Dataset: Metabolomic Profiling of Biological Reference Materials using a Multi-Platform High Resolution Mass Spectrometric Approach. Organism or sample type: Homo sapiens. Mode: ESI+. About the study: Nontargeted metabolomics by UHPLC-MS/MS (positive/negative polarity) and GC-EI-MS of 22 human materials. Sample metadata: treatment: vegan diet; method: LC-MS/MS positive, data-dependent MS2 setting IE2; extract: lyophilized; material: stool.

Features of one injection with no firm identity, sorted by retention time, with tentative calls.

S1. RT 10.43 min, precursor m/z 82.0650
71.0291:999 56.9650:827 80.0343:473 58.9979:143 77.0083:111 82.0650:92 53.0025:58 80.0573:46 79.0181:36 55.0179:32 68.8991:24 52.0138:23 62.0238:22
The ion is C5H8N+. This ion alone may not settle the call. Much of the strong signal is not assigned to this ion.

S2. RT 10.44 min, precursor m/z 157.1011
157.1009:999[precursor] 142.0776:330[C11H10+•] 115.9639:143 133.9746:89 129.0698:49[C10H9+] 74.9374:39 92.9480:27 141.0699:20[C11H9+] 116.1071:11 69.0696:10 134.0594:10 56.9649:10 66.0400:9 119.0610:8 115.0543:8 56.0115:8 53.9286:7
Best ion formula, uncertain: C12H13+.

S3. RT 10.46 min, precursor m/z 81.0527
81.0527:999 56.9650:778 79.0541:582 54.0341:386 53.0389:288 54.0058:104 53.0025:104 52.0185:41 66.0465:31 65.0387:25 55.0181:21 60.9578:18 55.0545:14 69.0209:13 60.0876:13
No formula scored well. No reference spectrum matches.

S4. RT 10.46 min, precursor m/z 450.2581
418.2325:999[C22H32N3O5+] 450.2590:871[precursor] 294.1568:783[C15H22N2O4+•] 293.1486:261[C15H21N2O4+] 319.1644:257[C17H23N2O4+] 72.0807:183[C4H10N+] 249.1589:133[C14H21N2O2+] 224.1144:131[C11H16N2O3+•] 325.1749:101[C16H25N2O5+] 166.0862:87[C9H12NO2+] 432.2501:78[C23H34N3O5+] 86.0961:69[C5H12N+] 193.0969:68[C10H13N2O2+] 301.1546:65[C17H21N2O3+] 275.1378:60[C15H19N2O3+] 291.1689:56[C16H23N2O3+] 308.1725:48 374.2423:43[C21H32N3O3+] 307.1647:42[C16H23N2O4+] 372.2275:42[C21H30N3O3+] 50.0284:41 400.2220:39 250.1688:34 210.0994:31 324.1678:30 351.1917:28 427.1155:23 209.0917:23 273.1596:22 83.0855:20 370.6502:19 418.1879:19 222.2736:17 126.0915:16 120.0813:16 120.9835:15
Best ion formula, uncertain: C23H36N3O6+.

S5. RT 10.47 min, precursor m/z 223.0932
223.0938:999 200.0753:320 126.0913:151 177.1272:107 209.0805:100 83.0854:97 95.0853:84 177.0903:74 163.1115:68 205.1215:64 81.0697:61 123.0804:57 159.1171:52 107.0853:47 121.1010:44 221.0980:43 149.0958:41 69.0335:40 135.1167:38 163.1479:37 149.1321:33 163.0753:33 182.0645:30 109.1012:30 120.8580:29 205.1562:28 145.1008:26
Low-mass fragments fit 123.0804 C8H11O+, 121.1010 C9H13+, 109.1012 C8H13+, 107.0853 C8H11+, 95.0853 C7H11+, 83.0854 C6H11+, 81.0697 C6H9+, 69.0335 C4H5O+. No formula scored well. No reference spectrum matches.

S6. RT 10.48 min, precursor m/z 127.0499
127.0499:999[precursor] 110.0235:207[C5H4NO2+] 95.0489:74 71.0491:71[C4H7O+] 81.0698:63 53.0389:51[C4H5+] 99.0439:42 55.0181:41[C3H3O+] 84.0444:40[C4H6NO+] 109.0395:39[C5H5N2O+] 109.0646:36 109.0284:33 81.0337:32 55.0546:29[C4H7+] 67.0543:26 67.9350:19 110.0679:18 56.0579:18 57.0336:17[C3H5O+] 97.0647:16 98.0692:16 99.0550:16[C4H7N2O+] 79.0543:14 85.0282:14[C4H5O2+] 109.1013:13 57.9351:10 56.0496:10[C3H6N+]
[M+H]+ of C5H6N2O2, probably Thymine, Cc1cnc(O)nc1O. Likely class: Diazines.
Ranked candidates for C5H6N2O2 [M+H]+: 0.85 Thymine, Cc1cnc(O)nc1O; 0.15 other

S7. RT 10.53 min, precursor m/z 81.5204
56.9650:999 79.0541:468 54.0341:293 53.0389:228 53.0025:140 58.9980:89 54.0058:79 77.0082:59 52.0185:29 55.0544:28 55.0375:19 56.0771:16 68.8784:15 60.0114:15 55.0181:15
No formula scored well. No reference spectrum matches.

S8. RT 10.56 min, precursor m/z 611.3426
611.3420:999[precursor] 470.2637:365[C26H36N3O5+] 486.2587:305[C26H36N3O6+] 345.1799:176[C19H25N2O4+] 67.9267:53 54.0286:15 166.0863:10 486.1849:8 92.0816:8 67.9228:8 486.3325:7 344.1709:7 180.1017:7 486.1541:7 303.1326:6 470.3623:6 303.1693:5 336.1316:5
Ion C33H47N4O7+, likely [M+H]+ of C33H46N4O7; structure open.

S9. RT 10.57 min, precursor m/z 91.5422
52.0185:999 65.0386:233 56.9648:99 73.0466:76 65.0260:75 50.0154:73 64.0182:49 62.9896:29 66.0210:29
No formula scored well. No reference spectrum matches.

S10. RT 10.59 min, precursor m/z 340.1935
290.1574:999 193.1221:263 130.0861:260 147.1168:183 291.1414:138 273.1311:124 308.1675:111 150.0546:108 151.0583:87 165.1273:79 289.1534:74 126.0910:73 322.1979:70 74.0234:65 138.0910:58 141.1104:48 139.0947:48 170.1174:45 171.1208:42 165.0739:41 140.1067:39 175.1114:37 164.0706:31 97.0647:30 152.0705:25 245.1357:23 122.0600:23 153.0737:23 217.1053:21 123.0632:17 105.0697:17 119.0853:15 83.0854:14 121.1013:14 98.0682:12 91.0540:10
Mass differences fit CH4O to 308.1675. Ranked ion formulas (unconfirmed): C18H30NO3S+ (75% of fragment height). The first would be C18H29NO3S as [M+H]+. Assuming C18H30NO3S+: main product ions: 308.1675 C17H26NO2S+, 291.1414 C17H23O2S+, 290.1574 C17H24NOS+, 273.1311 C17H21OS+, 193.1221 C12H17O2+, 171.1208 C10H19S+, 170.1174 C9H16NO2+, 165.1273 C11H17O+, 165.0739 C10H13S+, 151.0583 C9H11S+, 150.0546 C8H8NO2+, 147.1168 C11H15+, 138.0910 C8H12NO+, 130.0861 C6H12NO2+, 126.0910 C7H12NO+, 74.0234 C2H4NO2+. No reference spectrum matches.

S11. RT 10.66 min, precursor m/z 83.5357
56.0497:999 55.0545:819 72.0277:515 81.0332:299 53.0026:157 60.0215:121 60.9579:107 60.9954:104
No formula scored well. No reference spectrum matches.

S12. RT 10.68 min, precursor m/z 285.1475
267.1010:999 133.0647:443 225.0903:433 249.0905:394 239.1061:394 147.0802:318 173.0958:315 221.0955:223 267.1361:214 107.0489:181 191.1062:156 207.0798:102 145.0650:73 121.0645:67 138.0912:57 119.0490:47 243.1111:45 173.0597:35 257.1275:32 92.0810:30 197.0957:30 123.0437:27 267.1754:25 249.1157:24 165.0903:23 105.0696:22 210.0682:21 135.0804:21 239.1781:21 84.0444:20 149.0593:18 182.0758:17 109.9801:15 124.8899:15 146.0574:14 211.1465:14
Likely metal adduct ion.

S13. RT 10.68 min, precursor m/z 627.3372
484.2431:999[C26H34N3O6+] 466.2326:161[C26H32N3O5+] 591.3161:105[C33H43N4O6+] 467.2190:84 627.3413:50[precursor] 359.1587:34 194.0810:34 303.1698:24 439.2221:23 301.1533:19 456.2492:17 166.0863:13 449.2059:12 502.2516:11
Ion C33H47N4O8+, likely [M+H]+ of C33H46N4O8; structure open. Likely class: Tetrapyrroles and derivatives.

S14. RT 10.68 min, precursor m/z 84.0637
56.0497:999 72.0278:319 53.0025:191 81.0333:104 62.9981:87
Ion C4H7N2+, likely [M+H]+ of C4H6N2; structure open. What was isolated is the M+1 isotope of that ion.

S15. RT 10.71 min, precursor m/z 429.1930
89.0596:999[C4H9O2+] 429.1936:465[precursor] 133.0858:447[C6H13O3+] 411.1831:216[C21H31O6S+] 73.0284:184[C3H5O2+] 80.0544:162 331.2256:156[C21H31O3+] 313.2156:150 102.0673:146 90.0630:108 87.0441:105[C4H7O2+] 177.1122:104[C8H17O4+] 385.1653:97 134.0889:96 124.0805:75 289.0737:72[C12H17O6S+] 295.2054:52 95.0854:50[C7H11+] 146.0939:50 349.2365:46[C21H33O4+] 123.1165:44[C9H15+] 269.1903:43[C19H25O+] 58.0416:40 121.1010:37 135.1165:34 131.0702:32 73.0649:29 107.0855:29 287.2027:29 155.0991:28 173.0967:26 164.1044:23 126.0911:23 107.0706:21 283.1744:21 145.1013:21
Ion C21H33O7S+, likely [M+H]+ of C21H32O7S; structure open.
